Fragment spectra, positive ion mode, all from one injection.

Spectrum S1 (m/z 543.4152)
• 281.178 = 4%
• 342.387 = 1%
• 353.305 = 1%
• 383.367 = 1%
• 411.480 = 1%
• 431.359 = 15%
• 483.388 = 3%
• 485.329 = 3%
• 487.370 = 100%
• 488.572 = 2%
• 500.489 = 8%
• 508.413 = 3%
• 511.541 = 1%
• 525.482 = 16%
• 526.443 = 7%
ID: Tentative formulas, best first: C33H55N2O4+, score 0.16. Elutes at 37.1 min.

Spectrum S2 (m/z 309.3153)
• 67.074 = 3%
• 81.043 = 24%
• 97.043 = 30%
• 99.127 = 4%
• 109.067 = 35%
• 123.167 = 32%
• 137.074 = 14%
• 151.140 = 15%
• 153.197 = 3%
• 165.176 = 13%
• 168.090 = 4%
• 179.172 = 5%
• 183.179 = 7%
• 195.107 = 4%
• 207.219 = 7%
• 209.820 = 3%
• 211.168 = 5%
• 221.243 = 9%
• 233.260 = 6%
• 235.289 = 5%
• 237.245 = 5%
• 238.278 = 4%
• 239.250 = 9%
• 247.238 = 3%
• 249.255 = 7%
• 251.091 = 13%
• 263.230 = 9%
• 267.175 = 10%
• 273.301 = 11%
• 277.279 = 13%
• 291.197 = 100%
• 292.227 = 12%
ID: Composition C21H41O+; not identified further. A better scan would help confirm this. Elutes at 37.5 min.

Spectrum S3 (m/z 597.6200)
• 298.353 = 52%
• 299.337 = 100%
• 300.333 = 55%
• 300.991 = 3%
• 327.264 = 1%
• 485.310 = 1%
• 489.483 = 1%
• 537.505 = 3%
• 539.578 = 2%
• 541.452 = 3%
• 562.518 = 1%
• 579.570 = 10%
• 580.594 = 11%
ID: Tentative composition C38H79N2O2+. What was isolated is the M+2 isotope of that ion. Elutes at 37.8 min.

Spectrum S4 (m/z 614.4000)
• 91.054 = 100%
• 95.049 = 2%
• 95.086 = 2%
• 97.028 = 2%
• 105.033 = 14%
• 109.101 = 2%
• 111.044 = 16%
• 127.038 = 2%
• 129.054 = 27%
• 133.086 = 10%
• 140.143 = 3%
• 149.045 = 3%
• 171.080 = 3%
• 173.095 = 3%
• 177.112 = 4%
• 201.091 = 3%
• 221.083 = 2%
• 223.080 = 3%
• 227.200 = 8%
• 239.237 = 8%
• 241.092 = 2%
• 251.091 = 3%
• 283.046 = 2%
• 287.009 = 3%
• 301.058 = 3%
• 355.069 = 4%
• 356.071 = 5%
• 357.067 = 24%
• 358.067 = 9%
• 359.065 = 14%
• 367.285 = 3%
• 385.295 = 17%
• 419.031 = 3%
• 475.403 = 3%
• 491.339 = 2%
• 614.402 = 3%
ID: Ion C36H56NO7+, likely [M+NH4]+ of C36H52O7; structure open. A better scan would help confirm this. Elutes at 38.1 min.
Candidates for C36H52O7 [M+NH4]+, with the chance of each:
- CCCCCCCCCCCCCCCC(=O)OCC(O)C1OC(c2ccccc2)OC2COC(c3ccccc3)OC21: 0.15
- CC(C)CCCCCCCCCCCCC(=O)OCC(O)C1OC(c2ccccc2)OC2COC(c3ccccc3)OC21: 0.08
- something else: 0.77

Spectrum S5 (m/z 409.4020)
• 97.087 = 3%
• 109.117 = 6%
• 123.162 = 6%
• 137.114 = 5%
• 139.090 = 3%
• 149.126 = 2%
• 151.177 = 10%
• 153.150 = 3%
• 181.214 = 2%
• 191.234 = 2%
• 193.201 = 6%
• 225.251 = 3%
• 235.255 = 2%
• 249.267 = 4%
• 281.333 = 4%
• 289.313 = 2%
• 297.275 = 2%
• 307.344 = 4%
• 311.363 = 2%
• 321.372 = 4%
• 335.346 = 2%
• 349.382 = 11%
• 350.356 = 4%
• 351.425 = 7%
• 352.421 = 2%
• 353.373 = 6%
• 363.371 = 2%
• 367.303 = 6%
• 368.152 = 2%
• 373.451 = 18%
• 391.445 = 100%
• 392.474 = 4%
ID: Composition C27H53O2+; not identified further. A better scan would help confirm this. Much of the strong signal is not assigned to this ion. Elutes at 38.1 min.

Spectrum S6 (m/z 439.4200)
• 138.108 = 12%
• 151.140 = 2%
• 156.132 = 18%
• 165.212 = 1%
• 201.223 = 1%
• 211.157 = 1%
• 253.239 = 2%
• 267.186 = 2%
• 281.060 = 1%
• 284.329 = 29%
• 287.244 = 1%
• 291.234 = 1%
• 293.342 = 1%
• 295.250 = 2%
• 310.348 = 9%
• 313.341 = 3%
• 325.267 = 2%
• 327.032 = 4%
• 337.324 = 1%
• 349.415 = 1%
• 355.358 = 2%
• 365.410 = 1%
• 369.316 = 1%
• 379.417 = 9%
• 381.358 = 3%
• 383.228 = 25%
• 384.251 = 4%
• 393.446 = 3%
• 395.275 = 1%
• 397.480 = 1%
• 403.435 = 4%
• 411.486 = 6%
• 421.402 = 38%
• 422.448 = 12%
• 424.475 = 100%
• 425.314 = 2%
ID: Composition C27H55N2O2+; not identified further. A better scan would help confirm this. Much of the strong signal is not assigned to this ion. Elutes at 38.4 min.

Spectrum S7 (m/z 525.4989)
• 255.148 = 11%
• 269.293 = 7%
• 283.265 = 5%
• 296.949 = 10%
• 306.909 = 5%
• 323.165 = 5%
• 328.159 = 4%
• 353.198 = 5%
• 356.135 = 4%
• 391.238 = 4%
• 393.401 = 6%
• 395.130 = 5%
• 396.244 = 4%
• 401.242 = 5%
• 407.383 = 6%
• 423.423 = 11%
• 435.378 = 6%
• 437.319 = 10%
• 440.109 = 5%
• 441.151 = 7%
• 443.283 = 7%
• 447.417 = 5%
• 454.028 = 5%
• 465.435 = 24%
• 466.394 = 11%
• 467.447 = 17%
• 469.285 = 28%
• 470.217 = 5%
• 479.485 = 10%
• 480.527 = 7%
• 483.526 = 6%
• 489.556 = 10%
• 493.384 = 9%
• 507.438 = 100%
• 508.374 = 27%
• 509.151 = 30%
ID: Tentative composition C32H65N2O3+. A better scan would help confirm this. Elutes at 38.9 min.

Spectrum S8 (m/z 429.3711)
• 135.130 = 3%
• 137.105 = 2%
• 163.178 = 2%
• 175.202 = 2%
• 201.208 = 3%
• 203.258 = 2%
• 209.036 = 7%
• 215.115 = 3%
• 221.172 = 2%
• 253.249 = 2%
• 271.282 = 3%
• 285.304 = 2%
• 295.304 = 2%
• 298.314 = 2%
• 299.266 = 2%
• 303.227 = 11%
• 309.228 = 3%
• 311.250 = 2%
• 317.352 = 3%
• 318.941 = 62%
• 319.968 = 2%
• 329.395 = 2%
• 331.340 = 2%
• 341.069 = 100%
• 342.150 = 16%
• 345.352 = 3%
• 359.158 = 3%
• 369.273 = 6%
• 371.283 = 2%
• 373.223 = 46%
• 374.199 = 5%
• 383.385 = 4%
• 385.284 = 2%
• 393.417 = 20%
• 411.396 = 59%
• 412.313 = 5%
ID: Composition C29H49O2+; not identified further. A better scan would help confirm this. Much of the strong signal is not assigned to this ion. Elutes at 39.4 min.

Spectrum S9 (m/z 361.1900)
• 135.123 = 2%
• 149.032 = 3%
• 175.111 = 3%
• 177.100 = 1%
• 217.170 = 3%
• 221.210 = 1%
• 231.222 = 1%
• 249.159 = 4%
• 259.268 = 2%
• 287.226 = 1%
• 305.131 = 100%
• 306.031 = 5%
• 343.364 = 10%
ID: Tentative composition C21H30O3P+. Likely class: Benzene and substituted derivatives. A better scan would help confirm this. Elutes at 39.8 min.
Candidates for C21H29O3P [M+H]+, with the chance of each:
- CC(C)(C)c1ccc(OP(C)(=O)Oc2ccc(C(C)(C)C)cc2)cc1: 0.12
- something else: 0.88

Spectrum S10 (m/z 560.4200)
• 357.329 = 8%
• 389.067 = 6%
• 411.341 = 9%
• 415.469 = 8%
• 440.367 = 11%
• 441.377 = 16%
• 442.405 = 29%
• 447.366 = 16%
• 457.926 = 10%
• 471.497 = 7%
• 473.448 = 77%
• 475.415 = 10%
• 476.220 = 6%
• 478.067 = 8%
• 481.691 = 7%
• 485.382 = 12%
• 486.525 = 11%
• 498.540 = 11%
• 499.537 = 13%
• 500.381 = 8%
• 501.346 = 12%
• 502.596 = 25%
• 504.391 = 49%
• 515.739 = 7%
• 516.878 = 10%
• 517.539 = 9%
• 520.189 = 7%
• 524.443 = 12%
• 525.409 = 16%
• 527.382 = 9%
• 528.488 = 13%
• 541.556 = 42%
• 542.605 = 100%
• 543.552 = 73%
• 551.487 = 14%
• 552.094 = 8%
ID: Losses from the precursor: HCl to 524.443, C3H9N to 501.346. Elutes at 39.8 min.

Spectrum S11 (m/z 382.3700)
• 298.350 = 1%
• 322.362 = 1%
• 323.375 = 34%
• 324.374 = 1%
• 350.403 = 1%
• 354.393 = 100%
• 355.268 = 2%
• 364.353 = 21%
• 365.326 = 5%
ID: Tentative composition C24H48NO2+. A better scan would help confirm this. Much of the strong signal is not assigned to this ion. Elutes at 39.9 min.

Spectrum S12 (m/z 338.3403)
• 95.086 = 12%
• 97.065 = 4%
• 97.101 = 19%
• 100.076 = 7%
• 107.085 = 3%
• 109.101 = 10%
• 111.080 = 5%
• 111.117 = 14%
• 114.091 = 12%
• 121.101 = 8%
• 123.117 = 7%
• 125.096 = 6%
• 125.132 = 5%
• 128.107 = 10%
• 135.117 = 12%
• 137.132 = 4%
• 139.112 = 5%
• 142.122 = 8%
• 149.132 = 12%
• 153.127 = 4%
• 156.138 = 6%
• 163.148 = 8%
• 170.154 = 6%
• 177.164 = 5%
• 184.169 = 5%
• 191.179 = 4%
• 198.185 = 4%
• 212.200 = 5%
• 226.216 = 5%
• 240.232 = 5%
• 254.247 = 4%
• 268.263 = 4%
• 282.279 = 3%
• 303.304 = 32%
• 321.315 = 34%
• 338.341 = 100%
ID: Assigned ions: 321.315 C22H41O+, 303.304 C22H39+, 111.117 C8H15+, 97.101 C7H13+. Tentatively the lipid FA 22:1 amide (C22H43NO, [M+H]+). Elutes at 40.4 min.

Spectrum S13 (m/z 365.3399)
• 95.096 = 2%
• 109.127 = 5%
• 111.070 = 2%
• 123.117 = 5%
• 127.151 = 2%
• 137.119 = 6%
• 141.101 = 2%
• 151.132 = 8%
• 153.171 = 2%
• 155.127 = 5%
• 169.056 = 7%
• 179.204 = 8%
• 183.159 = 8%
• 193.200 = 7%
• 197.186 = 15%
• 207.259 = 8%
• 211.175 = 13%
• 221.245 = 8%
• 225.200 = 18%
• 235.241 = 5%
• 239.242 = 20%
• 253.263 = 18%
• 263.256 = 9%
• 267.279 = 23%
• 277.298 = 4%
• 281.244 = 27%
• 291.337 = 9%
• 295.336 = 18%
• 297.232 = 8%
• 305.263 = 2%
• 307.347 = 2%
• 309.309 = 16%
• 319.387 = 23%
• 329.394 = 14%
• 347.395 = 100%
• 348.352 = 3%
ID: Composition C24H45O2+; not identified further. A better scan would help confirm this. Much of the strong signal is not assigned to this ion. Elutes at 40.4 min.

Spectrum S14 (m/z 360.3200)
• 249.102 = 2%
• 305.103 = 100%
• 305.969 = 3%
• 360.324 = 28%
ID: Composition C22H43NNaO+; not identified further. Another ion of the same compound would help confirm this. Much of the strong signal is not assigned to this ion. Elutes at 40.5 min.

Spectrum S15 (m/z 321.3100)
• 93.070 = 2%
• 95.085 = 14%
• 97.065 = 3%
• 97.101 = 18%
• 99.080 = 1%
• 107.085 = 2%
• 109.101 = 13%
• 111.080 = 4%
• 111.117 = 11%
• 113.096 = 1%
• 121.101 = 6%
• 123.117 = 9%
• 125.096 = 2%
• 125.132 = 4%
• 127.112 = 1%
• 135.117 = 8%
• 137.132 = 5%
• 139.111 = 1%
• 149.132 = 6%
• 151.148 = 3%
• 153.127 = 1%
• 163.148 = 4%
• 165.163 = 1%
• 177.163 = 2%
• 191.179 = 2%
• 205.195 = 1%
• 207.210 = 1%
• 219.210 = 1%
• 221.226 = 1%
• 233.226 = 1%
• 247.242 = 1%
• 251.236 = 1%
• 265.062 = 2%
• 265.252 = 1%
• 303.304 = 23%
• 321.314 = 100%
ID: Low-mass fragments fit 111.117 C8H15+, 97.101 C7H13+. Elutes at 40.5 min.

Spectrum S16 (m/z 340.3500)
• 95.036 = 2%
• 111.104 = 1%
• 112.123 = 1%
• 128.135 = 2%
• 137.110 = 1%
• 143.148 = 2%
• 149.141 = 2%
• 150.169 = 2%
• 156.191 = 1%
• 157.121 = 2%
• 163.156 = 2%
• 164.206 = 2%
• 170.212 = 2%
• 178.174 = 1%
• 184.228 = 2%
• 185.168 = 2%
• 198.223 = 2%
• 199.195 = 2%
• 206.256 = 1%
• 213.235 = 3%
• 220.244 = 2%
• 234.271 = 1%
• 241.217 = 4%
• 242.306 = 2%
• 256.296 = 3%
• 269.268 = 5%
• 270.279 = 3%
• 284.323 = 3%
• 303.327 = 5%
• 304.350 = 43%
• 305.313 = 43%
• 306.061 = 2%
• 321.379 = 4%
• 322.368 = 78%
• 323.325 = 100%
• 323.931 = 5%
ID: Losses from the precursor: NH3 to 323.325, H2O + NH3 to 305.313. Elutes at 40.6 min.

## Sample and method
Organism: Homo sapiens
Acquired on: LTQ Orbitrap Velos
Sample metadata: treatment: icMERS-CoV infection; material: primary lung fibroblasts; method: lipidomics LC-MS/MS, HSST3 column, positive mode; time: 24 h
Project: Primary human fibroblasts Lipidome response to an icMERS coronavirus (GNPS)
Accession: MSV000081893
